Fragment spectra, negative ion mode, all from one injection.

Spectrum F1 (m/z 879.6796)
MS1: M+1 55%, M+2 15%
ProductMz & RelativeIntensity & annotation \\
805.6442 & 100 & C44H90N2O8P- (loss of C3H6O2) \\
168.0430 & 67 & C4H11NO4P- \\
806.6446 & 15 &  \\
122.9855 & 3 &  \\
Tentatively the lipid SM 40:0;O4 (C45H93N2O8P, [M+CH3COO]-). It comes off at 931 s. Collision energy 30.

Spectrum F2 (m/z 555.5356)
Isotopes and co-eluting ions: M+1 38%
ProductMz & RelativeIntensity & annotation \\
59.0138 & 100 & C2H3O2- \\
61.9885 & 10 &  \\
58.9320 & 8 &  \\
253.9256 & 8 &  \\
396.9598 & 8 &  \\
Best ion formula, uncertain: C35H71O4-. It comes off at 931 s. Collision energy 30.

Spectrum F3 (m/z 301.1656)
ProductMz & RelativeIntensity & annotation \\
59.0139 & 100 & C2H3O2- \\
81.7285 & 22 &  \\
The ion is C15H25O6-. This scan alone may not settle the call. The spectrum may be mixed. It comes off at 931 s. Collision energy 30.

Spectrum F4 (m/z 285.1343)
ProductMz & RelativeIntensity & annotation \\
59.0139 & 100 & C2H3O2- \\
87.0088 & 44 & C3H3O3- \\
285.1348 & 27 & C14H21O6- precursor \\
168.7920 & 25 &  \\
Ion C14H21O6-, likely [M-H]- of C14H22O6; structure open. The spectrum may be mixed. It comes off at 932 s. Collision energy 30.

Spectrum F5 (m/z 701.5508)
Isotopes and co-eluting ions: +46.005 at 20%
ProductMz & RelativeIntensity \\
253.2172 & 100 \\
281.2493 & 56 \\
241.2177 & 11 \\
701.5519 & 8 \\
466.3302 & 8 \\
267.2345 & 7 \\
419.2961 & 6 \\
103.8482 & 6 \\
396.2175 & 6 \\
Tentative formulas, best first: C47H73O4-, score 0.80. Top candidate: [M-H]- of C47H74O4. If C47H73O4-: peaks explained: 419.2961 C29H39O2-, 281.2493 C18H33O2-, 253.2172 C16H29O2-, 241.2177 C15H29O2-. It comes off at 932 s. Collision energy 30.

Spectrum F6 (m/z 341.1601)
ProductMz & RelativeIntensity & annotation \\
59.0137 & 100 & C2H3O2- \\
87.0086 & 90 & C3H3O3- \\
65.6125 & 75 &  \\
The ion is C17H25O7-. The spectrum may be mixed. It comes off at 932 s. Collision energy 30.

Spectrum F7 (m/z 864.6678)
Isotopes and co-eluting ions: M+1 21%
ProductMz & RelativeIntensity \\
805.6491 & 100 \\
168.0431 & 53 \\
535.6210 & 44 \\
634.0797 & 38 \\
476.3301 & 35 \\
Best ion formula, uncertain: C47H92NO12-. What was isolated is the M+2 isotope of that ion. It comes off at 933 s. Collision energy 30.

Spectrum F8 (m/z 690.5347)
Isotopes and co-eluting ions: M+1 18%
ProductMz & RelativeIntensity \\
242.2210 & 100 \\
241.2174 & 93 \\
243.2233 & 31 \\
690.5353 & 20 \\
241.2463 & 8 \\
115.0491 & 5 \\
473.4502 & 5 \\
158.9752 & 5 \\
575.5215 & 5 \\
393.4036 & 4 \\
Best ion formula, uncertain: C38H75NO7P-. What was isolated is the M+2 isotope of that ion. It comes off at 933 s. Collision energy 30.

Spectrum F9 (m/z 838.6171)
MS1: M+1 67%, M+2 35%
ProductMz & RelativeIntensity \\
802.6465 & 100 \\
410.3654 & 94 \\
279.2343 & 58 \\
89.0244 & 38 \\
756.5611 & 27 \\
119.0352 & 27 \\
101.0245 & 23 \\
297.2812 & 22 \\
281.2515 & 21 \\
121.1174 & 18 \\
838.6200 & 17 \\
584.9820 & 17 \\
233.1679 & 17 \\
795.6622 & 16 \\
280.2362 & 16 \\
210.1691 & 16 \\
Best ion formula, uncertain: C45H89ClNO10-. It comes off at 933 s. Collision energy 30.

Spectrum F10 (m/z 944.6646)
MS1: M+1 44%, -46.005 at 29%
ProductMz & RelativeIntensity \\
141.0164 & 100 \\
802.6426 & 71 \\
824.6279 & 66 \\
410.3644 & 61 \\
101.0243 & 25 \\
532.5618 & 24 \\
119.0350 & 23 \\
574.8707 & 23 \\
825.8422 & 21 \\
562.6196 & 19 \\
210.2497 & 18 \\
No confident match or formula. It comes off at 933 s. Collision energy 30.

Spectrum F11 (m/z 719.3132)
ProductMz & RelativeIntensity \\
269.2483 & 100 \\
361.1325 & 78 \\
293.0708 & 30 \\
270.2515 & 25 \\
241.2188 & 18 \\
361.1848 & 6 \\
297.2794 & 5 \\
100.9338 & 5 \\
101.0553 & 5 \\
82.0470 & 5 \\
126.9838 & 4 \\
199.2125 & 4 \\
Tentative formulas, best first: C41H46F3N2O4S-, score 0.28. The spectrum may be mixed. It comes off at 934 s. Collision energy 30.

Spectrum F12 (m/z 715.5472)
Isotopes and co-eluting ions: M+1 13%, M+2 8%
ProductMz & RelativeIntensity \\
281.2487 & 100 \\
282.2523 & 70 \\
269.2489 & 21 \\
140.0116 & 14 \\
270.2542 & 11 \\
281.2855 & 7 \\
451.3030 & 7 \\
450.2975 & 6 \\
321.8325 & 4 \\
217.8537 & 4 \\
Best ion formula, uncertain: C40H77NO7P-. It comes off at 934 s. Collision energy 30.

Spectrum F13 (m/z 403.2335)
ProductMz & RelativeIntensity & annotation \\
59.0138 & 100 & C2H3O2- \\
113.0605 & 18 & C6H9O2- \\
54.6630 & 15 &  \\
350.0435 & 15 &  \\
69.3114 & 14 &  \\
The ion is C20H35O8-. The spectrum may be mixed. It comes off at 934 s. Collision energy 30.

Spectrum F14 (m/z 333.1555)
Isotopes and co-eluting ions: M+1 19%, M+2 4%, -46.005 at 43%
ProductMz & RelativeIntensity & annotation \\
59.0138 & 100 & C2H3O2- \\
57.0346 & 34 & C3H5O- \\
87.0087 & 33 & C3H3O3- \\
113.0610 & 21 & C6H9O2- \\
Best ion formula, uncertain: C15H25O8-. It comes off at 934 s. Collision energy 30.

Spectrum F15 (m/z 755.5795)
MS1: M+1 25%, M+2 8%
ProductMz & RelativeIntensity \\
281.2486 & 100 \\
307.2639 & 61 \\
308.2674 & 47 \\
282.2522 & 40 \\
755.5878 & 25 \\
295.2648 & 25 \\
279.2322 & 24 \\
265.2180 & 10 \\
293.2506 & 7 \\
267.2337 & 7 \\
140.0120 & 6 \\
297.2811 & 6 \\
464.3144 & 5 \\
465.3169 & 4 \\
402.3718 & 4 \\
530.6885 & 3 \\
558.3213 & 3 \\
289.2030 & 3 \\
Likely the lipid PE O-38:3 (C43H82NO7P, [M-H]-). What was isolated is the M+1 isotope of that ion. It comes off at 935 s. Collision energy 30.

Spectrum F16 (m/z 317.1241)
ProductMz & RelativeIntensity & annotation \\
59.0138 & 100 & C2H3O2- \\
99.0454 & 54 & C5H7O2- \\
87.0088 & 38 & C3H3O3- \\
143.0717 & 20 & C7H11O3- \\
57.0348 & 14 & C3H5O- \\
257.1385 & 13 &  \\
207.0438 & 13 &  \\
180.0103 & 12 &  \\
Best ion formula, uncertain: C14H21O8-. The spectrum may be mixed. It comes off at 935 s. Collision energy 30.

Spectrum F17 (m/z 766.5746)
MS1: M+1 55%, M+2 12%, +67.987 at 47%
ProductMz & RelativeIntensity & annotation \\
305.2485 & 100 & C20H33O2- \\
766.5771 & 16 & C44H81NO7P- precursor \\
478.3314 & 12 & C24H49NO6P- \\
303.2353 & 9 &  \\
306.2516 & 8 &  \\
304.2379 & 5 &  \\
253.9058 & 3 &  \\
113.9029 & 3 &  \\
Ion C44H81NO7P-, likely [M-H]- of C44H82NO7P; structure open. Class: Glycerophospholipids. It comes off at 935 s. Collision energy 30.

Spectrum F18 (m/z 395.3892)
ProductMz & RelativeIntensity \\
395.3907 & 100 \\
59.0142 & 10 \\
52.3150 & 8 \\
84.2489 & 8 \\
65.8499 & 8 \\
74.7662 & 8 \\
Best ion formula, uncertain: C26H51O2-. This scan alone may not settle the call. The spectrum may be mixed. It comes off at 936 s. Collision energy 30.

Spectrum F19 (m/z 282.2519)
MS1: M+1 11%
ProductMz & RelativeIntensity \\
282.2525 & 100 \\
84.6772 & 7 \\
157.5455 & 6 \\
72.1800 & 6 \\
The ion is C18H33O2-. What was isolated is the M+1 isotope of that ion. It comes off at 936 s. Collision energy 30.

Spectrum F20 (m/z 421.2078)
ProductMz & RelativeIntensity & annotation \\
59.0140 & 100 & C2H3O2- \\
99.0454 & 82 & C5H7O2- \\
97.0660 & 74 & C6H9O- \\
421.2033 & 70 & C19H33O10- precursor \\
126.9112 & 68 &  \\
70.9784 & 58 &  \\
Best ion formula, uncertain: C19H33O10-. This scan alone may not settle the call. The spectrum may be mixed. It comes off at 937 s. Collision energy 30.

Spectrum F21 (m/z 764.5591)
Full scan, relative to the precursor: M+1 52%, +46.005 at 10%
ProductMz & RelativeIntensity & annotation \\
303.2331 & 100 & C20H31O2- \\
478.3331 & 10 &  \\
304.2371 & 7 &  \\
764.5579 & 7 & C44H79NO7P- precursor \\
460.3205 & 6 & C24H47NO5P- \\
140.0121 & 3 &  \\
Best ion formula, uncertain: C44H79NO7P-. It comes off at 938 s. Collision energy 30.

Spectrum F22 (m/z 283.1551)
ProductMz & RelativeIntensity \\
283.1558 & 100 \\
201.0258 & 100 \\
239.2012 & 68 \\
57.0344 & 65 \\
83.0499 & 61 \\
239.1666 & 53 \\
The ion is C15H23O5-. This scan alone may not settle the call. The spectrum may be mixed. It comes off at 938 s. Collision energy 30.

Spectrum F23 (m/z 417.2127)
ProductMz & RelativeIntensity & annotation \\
59.0138 & 100 & C2H3O2- \\
183.5331 & 14 &  \\
214.5513 & 13 &  \\
56.7298 & 12 &  \\
87.0091 & 12 & C3H3O3- \\
63.7900 & 12 &  \\
50.5493 & 12 &  \\
122.6117 & 11 &  \\
236.2721 & 11 &  \\
265.5859 & 10 &  \\
66.3850 & 9 &  \\
Best ion formula, uncertain: C20H33O9-. The spectrum may be mixed. It comes off at 939 s. Collision energy 30.

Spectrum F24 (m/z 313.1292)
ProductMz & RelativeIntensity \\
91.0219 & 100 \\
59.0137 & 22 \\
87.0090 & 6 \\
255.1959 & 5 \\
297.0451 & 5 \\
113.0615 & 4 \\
Best ion formula, uncertain: C15H21O7-. This scan alone may not settle the call. Much of the strong signal is not assigned to this ion. The spectrum may be mixed. It comes off at 939 s. Collision energy 30.

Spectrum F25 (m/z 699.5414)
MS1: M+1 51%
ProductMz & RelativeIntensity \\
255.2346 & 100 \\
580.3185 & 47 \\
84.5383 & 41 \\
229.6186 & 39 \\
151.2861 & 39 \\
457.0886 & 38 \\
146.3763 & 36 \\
Best ion formula, uncertain: C40H75O9-. This scan alone may not settle the call. Much of the strong signal is not assigned to this ion. It comes off at 939 s. Collision energy 30.

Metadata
Sample origin: Caenorhabditis elegans
Mass spectrometer: Thermo Orbitrap ID-X Tribrid
Material: whole worms (day 1 adults)
Time: day 1 adult
Method: negative mode lipidomics, C18
Medium: NGM plates with OP50, 51 mM NaCl
Genotype: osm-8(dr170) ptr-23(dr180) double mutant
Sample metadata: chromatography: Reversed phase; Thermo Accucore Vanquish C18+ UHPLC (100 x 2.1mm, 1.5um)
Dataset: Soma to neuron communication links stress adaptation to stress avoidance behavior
